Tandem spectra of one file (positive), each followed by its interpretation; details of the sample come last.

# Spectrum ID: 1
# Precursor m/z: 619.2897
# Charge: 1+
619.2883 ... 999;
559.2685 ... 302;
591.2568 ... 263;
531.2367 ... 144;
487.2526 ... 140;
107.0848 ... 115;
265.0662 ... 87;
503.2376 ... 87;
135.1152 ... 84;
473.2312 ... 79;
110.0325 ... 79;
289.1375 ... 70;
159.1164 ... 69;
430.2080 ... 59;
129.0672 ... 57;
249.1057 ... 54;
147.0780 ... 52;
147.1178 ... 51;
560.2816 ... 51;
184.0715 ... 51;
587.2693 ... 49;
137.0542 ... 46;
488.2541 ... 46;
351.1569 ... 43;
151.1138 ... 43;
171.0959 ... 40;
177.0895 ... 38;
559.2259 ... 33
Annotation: Neutral losses: C2H4 to 591.2568, C2H4O2 to 559.2685, C6H10O4 to 473.2312. Fragments with one fitting formula: 159.1164 C12H15+. Eluted at 16.1 min.

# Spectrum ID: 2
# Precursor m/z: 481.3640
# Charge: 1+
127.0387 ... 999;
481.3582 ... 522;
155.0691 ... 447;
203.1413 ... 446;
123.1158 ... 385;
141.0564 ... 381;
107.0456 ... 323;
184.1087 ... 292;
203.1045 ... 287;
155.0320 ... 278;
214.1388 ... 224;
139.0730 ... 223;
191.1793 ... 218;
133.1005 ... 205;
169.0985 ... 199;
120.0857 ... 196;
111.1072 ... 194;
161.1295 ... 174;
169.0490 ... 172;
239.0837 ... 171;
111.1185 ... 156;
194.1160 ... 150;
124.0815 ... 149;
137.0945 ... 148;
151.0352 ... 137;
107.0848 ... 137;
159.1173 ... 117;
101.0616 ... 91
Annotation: Fragments with one fitting formula: 159.1173 C12H15+. Eluted at 16.0 min.

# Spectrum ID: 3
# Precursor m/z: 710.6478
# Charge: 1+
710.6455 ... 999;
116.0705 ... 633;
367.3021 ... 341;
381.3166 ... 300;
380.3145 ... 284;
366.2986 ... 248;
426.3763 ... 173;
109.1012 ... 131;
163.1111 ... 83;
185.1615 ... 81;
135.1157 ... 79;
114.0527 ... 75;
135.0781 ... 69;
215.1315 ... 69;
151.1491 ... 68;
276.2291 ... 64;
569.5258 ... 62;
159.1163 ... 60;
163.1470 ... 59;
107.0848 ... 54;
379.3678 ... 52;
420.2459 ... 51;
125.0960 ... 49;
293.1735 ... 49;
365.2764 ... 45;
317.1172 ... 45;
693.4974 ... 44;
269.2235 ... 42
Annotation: Fragments with one fitting formula: 159.1163 C12H15+, 116.0705 C5H10NO2+, 109.1012 C8H13+. Eluted at 16.1 min.

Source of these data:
Organism or sample type: Oldenlandia diffusa
MS platform: 6545 Q-TOF LC/MS
Preparation in this study: 50% ethanol extract; LC-Q-TOF (Agilent 6545), positive ion mode, data-dependent acquisition.
Sample: material: herbal medicine (traditional Chinese medicine) extract; extract: 50% ethanol
Project: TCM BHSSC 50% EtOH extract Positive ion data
